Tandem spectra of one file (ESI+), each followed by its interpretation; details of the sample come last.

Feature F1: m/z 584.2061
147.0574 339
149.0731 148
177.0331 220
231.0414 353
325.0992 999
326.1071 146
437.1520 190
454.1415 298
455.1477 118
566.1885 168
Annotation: Tentative composition C21H38N5O10S2+. tR 108 s.

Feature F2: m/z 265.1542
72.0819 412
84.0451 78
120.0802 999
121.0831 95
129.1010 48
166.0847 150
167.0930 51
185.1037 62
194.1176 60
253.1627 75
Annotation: Fragments with one fitting formula: 84.0451 C4H6NO+. No formula scored well. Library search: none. tR 130 s.

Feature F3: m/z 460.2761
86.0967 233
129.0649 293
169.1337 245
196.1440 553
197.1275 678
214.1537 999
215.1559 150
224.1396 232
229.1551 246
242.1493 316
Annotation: Ion C20H38N5O7+, likely [M+H]+ of C20H37N5O7; structure open. tR 134 s.
Annotated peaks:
m/z 86.0967 C5H12N+
m/z 169.1337 C9H17N2O+
m/z 196.1440 C10H18N3O+
m/z 197.1275 C8H15N5O+•
m/z 224.1396 C11H18N3O2+
m/z 229.1551 C11H21N2O3+
m/z 242.1493 C11H20N3O3+

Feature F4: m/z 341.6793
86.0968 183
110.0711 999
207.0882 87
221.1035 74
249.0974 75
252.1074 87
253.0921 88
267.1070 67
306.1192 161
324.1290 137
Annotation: Fragments with one fitting formula: 110.0711 C5H8N3+, 86.0968 C5H12N+. Often a marker: 110.0711 (histidine immonium), 86.0968 (leucine or isoleucine immonium); isomers are possible. No formula scored well. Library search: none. tR 138 s.

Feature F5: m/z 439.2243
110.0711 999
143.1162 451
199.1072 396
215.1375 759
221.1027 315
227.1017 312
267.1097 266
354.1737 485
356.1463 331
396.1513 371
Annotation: Fragments with one fitting formula: 110.0711 C5H8N3+. Often a marker: 110.0711 (histidine immonium); isomers are possible. No formula scored well. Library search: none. tR 139 s.

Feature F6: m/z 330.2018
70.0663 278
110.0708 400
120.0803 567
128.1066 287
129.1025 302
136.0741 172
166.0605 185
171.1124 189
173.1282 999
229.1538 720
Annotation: Tentative composition C15H28N3O5+. tR 139 s.
Annotated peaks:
m/z 110.0708 C5H8N3+
m/z 128.1066 C7H14NO+
m/z 129.1025 C6H13N2O+
m/z 166.0605 C7H8N3O2+ loss of C8H20O3
m/z 171.1124 C8H15N2O2+ loss of C7H13NO3
m/z 173.1282 C8H17N2O2+ loss of C7H11NO3
m/z 229.1538 C11H21N2O3+ loss of C4H7NO2

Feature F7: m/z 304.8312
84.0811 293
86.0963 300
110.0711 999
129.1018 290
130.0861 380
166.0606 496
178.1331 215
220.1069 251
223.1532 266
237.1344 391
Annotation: Fragments with one fitting formula: 86.0963 C5H12N+, 84.0811 C5H10N+. Often a marker: 86.0963 (leucine or isoleucine immonium), 84.0811 (lysine or pipecolate immonium); isomers are possible. No formula scored well. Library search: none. tR 140 s.

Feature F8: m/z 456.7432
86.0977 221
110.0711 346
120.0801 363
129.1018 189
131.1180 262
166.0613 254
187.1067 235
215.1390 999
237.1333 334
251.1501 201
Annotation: Fragments with one fitting formula: 131.1180 C6H15N2O+, 110.0711 C5H8N3+. Often a marker: 110.0711 (histidine immonium); isomers are possible. No formula scored well. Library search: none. tR 142 s.

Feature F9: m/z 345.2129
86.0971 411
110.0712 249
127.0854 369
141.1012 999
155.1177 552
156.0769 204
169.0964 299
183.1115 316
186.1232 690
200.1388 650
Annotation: Ion C15H29N4O5+, likely [M+H]+ of C15H28N4O5; structure open. tR 143 s.
Ranked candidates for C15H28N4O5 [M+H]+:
Asn-Val-Leu, CC(C)CC(NC(=O)C(NC(=O)C(N)CC(N)=O)C(C)C)C(=O)O: 0.19
Asn-Val-Ile, CCC(C)C(NC(=O)C(NC(=O)C(N)CC(N)=O)C(C)C)C(=O)O: 0.05
not listed: 0.76
Annotated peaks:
m/z 86.0971 C5H12N+
m/z 110.0712 C5H8N3+
m/z 155.1177 C8H15N2O+ loss of C7H14N2O4
m/z 156.0769 C6H10N3O2+ loss of C9H19NO3
m/z 169.0964 C8H13N2O2+ loss of C7H16N2O3
m/z 186.1232 C8H16N3O2+ loss of C7H13NO3
m/z 200.1388 C9H18N3O2+ loss of C6H11NO3

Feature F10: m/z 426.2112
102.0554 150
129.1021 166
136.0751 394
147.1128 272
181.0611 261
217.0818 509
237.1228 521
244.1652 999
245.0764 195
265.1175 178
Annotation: Fragments with one fitting formula: 147.1128 C6H15N2O2+, 129.1021 C6H13N2O+, 102.0554 C4H8NO2+. No formula scored well. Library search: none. tR 147 s.

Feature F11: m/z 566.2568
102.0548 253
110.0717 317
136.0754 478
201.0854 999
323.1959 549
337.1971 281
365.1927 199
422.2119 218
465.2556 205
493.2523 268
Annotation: Tentative composition C24H36N7O9+. tR 147 s.
Annotated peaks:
m/z 102.0548 C4H8NO2+
m/z 110.0717 C5H8N3+
m/z 136.0754 C8H10NO+
m/z 201.0854 C6H11N5O3+•
m/z 323.1959 C17H27N2O4+
m/z 493.2523 C23H35N5O7+•

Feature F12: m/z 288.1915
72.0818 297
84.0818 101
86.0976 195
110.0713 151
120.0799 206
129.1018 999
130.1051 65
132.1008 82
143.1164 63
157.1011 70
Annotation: Ion C13H26N3O4+, likely [M+H]+ of C13H25N3O4; structure open. A better scan would help confirm this. tR 149 s.
Ranked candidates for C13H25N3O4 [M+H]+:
Gly-Val-Leu, CC(C)CC(NC(=O)C(NC(=O)CN)C(C)C)C(=O)O: 0.08
Gly-Val-Ile, CCC(C)C(NC(=O)C(NC(=O)CN)C(C)C)C(=O)O: 0.05
Gly-Ile-Val, CCC(C)C(NC(=O)CN)C(=O)NC(C(=O)O)C(C)C: 0.04
not listed: 0.83
Annotated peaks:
m/z 72.0818 C4H10N+
m/z 84.0818 C5H10N+
m/z 110.0713 C5H8N3+ loss of C8H18O4
m/z 129.1018 C6H13N2O+ loss of C7H13NO3
m/z 157.1011 C12H13+ loss of CH13N3O4

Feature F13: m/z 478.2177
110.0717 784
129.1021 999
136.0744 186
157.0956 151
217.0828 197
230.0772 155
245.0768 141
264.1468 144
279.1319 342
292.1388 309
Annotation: Fragments with one fitting formula: 129.1021 C6H13N2O+. No formula scored well. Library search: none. tR 149 s.

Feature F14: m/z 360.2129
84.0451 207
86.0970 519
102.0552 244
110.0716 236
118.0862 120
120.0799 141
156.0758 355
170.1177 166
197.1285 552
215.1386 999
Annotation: Tentatively Glu-Ile-Val, CCC(C)C(NC(=O)C(N)CCC(=O)O)C(=O)NC(C(=O)O)C(C)C or a related isomer (C16H29N3O6, [M+H]+). Class: Polypeptides. tR 150 s.
Ranked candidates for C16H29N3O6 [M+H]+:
Glu-Ile-Val, CCC(C)C(NC(=O)C(N)CCC(=O)O)C(=O)NC(C(=O)O)C(C)C: 0.34
Glu-Leu-Val, CC(C)CC(NC(=O)C(N)CCC(=O)O)C(=O)NC(C(=O)O)C(C)C: 0.09
not listed: 0.57
Annotated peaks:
m/z 84.0451 C4H6NO+
m/z 86.0970 C5H12N+
m/z 102.0552 C4H8NO2+
m/z 110.0716 C5H8N3+
m/z 118.0862 C5H12NO2+
m/z 170.1177 C9H16NO2+ loss of C7H14N2O4
m/z 197.1285 C10H17N2O2+ loss of C6H13NO4
m/z 215.1386 C10H19N2O3+ loss of C6H11NO3

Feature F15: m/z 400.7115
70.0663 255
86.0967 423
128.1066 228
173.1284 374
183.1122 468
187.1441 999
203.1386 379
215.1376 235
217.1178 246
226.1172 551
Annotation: Fragments with one fitting formula: 173.1284 C8H17N2O2+, 86.0967 C5H12N+. Often a marker: 86.0967 (leucine or isoleucine immonium); isomers are possible. No formula scored well. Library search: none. tR 152 s.

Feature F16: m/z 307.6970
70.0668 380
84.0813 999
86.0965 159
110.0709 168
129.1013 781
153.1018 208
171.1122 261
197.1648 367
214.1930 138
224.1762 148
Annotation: Fragments with one fitting formula: 86.0965 C5H12N+, 84.0813 C5H10N+. Often a marker: 86.0965 (leucine or isoleucine immonium), 84.0813 (lysine or pipecolate immonium); isomers are possible. No formula scored well. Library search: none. tR 155 s.

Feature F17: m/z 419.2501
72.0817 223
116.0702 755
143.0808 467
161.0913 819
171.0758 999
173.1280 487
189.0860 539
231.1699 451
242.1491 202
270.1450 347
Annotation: Tentatively CC(C)CC(NC(=O)C(NC(=O)C(NC(=O)C(N)CO)C(C)O)C(C)C)C(=O)O or a related isomer (C18H34N4O7, [M+H]+). tR 155 s.
Ranked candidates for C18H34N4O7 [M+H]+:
CC(C)CC(NC(=O)C(NC(=O)C(NC(=O)C(N)CO)C(C)O)C(C)C)C(=O)O: 0.22
CCC(C)C(NC(=O)C(NC(=O)C(NC(=O)C(N)CO)C(C)O)C(C)C)C(=O)O (in silico): 0.04
not listed: 0.74
Annotated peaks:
m/z 72.0817 C4H10N+
m/z 116.0702 C5H10NO2+
m/z 143.0808 C6H11N2O2+
m/z 161.0913 C6H13N2O3+
m/z 171.0758 C7H11N2O3+
m/z 173.1280 C8H17N2O2+
m/z 231.1699 C11H23N2O3+ loss of C7H12N2O4
m/z 242.1491 C11H20N3O3+ loss of C7H15NO4
m/z 270.1450 C12H20N3O4+ loss of C6H15NO3

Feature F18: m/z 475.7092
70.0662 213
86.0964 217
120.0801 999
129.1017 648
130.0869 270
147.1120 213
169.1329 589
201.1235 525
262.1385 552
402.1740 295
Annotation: Fragments with one fitting formula: 130.0869 C6H12NO2+, 86.0964 C5H12N+. Often a marker: 86.0964 (leucine or isoleucine immonium); isomers are possible. No formula scored well. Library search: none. tR 155 s.

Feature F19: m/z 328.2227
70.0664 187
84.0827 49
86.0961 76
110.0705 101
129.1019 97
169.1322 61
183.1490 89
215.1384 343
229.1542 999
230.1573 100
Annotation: Tentatively CCC(C)C(NC(=O)C1CCCN1C(=O)C(N)C(C)C)C(=O)O or a related isomer (C16H29N3O4, [M+H]+). tR 157 s.
Ranked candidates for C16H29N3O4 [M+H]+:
CCC(C)C(NC(=O)C1CCCN1C(=O)C(N)C(C)C)C(=O)O: 0.32
Diprotin B, CC(C)CC(NC(=O)C1CCCN1C(=O)C(N)C(C)C)C(=O)O: 0.21
Ile-Pro-Val, CCC(C)C(N)C(=O)N1CCCC1C(=O)NC(C(=O)O)C(C)C: 0.04
not listed: 0.43
Annotated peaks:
m/z 86.0961 C5H12N+
m/z 110.0705 C5H8N3+
m/z 129.1019 C6H13N2O+ loss of C10H17NO3
m/z 183.1490 C10H19N2O+ loss of C6H11NO3
m/z 215.1384 C10H19N2O3+ loss of C6H11NO
m/z 229.1542 C11H21N2O3+ loss of C5H9NO

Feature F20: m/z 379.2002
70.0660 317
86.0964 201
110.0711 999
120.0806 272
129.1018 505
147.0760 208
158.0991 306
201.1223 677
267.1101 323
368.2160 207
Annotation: Fragments with one fitting formula: 147.0760 C5H11N2O3+, 110.0711 C5H8N3+, 86.0964 C5H12N+. Often a marker: 110.0711 (histidine immonium), 86.0964 (leucine or isoleucine immonium); isomers are possible. No formula scored well. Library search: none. tR 157 s.

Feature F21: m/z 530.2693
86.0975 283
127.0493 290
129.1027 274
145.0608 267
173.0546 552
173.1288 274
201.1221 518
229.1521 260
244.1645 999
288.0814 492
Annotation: Fragments with one fitting formula: 173.1288 C8H17N2O2+, 145.0608 C5H9N2O3+, 129.1027 C6H13N2O+. No formula scored well. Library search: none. tR 159 s.

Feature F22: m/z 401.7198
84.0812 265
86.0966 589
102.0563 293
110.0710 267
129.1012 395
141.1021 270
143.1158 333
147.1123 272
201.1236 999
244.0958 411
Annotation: Fragments with one fitting formula: 147.1123 C6H15N2O2+, 141.1021 C7H13N2O+, 110.0710 C5H8N3+, 86.0966 C5H12N+, 84.0812 C5H10N+. Often a marker: 110.0710 (histidine immonium), 86.0966 (leucine or isoleucine immonium), 84.0812 (lysine or pipecolate immonium); isomers are possible. No formula scored well. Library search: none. tR 160 s.

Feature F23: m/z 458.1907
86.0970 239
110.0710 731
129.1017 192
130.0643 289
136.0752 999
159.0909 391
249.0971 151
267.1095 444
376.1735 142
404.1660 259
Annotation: Fragments with one fitting formula: 110.0710 C5H8N3+, 86.0970 C5H12N+. Often a marker: 110.0710 (histidine immonium), 86.0970 (leucine or isoleucine immonium); isomers are possible. No formula scored well. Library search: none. tR 161 s.

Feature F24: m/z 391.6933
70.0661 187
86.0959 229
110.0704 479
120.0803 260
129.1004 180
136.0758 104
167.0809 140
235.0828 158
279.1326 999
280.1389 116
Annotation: Fragments with one fitting formula: 136.0758 C8H10NO+, 86.0959 C5H12N+. Often a marker: 86.0959 (leucine or isoleucine immonium); isomers are possible. No formula scored well. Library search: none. tR 163 s.

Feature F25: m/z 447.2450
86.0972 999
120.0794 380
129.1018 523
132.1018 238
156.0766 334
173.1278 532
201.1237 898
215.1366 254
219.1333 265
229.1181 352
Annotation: Tentative composition C19H35N4O8+. A better scan would help confirm this. tR 163 s.
Annotated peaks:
m/z 86.0972 C5H12N+
m/z 129.1018 C6H13N2O+
m/z 132.1018 C6H14NO2+
m/z 156.0766 C6H10N3O2+
m/z 173.1278 C8H17N2O2+
m/z 201.1237 C9H17N2O3+
m/z 219.1333 C9H19N2O4+
m/z 229.1181 C10H17N2O4+

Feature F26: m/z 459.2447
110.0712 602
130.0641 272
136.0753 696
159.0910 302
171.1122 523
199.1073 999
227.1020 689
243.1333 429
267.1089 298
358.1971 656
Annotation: Fragments with one fitting formula: 110.0712 C5H8N3+. Often a marker: 110.0712 (histidine immonium); isomers are possible. No formula scored well. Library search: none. tR 165 s.

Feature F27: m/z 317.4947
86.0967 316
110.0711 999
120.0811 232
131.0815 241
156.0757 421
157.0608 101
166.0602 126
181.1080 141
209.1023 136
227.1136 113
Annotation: Fragments with one fitting formula: 110.0711 C5H8N3+, 86.0967 C5H12N+. Often a marker: 110.0711 (histidine immonium), 86.0967 (leucine or isoleucine immonium); isomers are possible. No formula scored well. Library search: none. tR 166 s.

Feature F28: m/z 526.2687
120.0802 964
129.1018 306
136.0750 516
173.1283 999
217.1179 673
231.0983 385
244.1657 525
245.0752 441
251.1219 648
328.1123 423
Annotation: Tentative composition C27H36N5O6+. tR 167 s.
Annotated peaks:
m/z 129.1018 C6H13N2O+
m/z 136.0750 C8H10NO+
m/z 173.1283 C8H17N2O2+
m/z 217.1179 C9H17N2O4+
m/z 231.0983 C9H15N2O5+
m/z 244.1657 C11H22N3O3+
m/z 245.0752 C7H11N5O5+•

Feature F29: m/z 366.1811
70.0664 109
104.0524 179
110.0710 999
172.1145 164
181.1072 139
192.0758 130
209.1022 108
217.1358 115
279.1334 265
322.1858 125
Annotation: Tentative composition C16H29KN3O4+. Another ion of the same compound would help confirm this. tR 169 s.
Annotated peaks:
m/z 110.0710 C5H8N3+
m/z 217.1358 C13H22K+ loss of C3H7N3O4

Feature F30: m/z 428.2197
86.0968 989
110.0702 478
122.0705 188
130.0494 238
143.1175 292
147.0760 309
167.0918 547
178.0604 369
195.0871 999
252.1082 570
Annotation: Fragments with one fitting formula: 147.0760 C5H11N2O3+, 130.0494 C5H8NO3+, 86.0968 C5H12N+. Often a marker: 86.0968 (leucine or isoleucine immonium); isomers are possible. No formula scored well. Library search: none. tR 171 s.

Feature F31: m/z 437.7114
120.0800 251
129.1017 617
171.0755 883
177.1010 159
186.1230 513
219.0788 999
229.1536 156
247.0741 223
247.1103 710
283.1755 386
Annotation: No formula scored well. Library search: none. tR 173 s.

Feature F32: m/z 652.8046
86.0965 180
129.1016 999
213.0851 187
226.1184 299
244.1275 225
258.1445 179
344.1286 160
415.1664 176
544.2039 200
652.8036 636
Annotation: Fragments with one fitting formula: 86.0965 C5H12N+. Often a marker: 86.0965 (leucine or isoleucine immonium); isomers are possible. No formula scored well. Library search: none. tR 174 s.

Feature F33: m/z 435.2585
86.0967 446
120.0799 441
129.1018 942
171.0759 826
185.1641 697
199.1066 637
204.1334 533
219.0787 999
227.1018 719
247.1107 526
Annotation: Fragments with one fitting formula: 171.0759 C7H11N2O3+, 86.0967 C5H12N+. Often a marker: 86.0967 (leucine or isoleucine immonium); isomers are possible. No formula scored well. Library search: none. tR 175 s.

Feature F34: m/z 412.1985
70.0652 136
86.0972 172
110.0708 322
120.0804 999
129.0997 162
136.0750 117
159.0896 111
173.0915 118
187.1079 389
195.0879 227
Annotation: Fragments with one fitting formula: 173.0915 C7H13N2O3+, 110.0708 C5H8N3+, 86.0972 C5H12N+, 70.0652 C4H8N+. Often a marker: 110.0708 (histidine immonium); isomers are possible. No formula scored well. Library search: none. tR 175 s.

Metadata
Organism or sample type: Mus musculus
Mass spectrometer: impact
Study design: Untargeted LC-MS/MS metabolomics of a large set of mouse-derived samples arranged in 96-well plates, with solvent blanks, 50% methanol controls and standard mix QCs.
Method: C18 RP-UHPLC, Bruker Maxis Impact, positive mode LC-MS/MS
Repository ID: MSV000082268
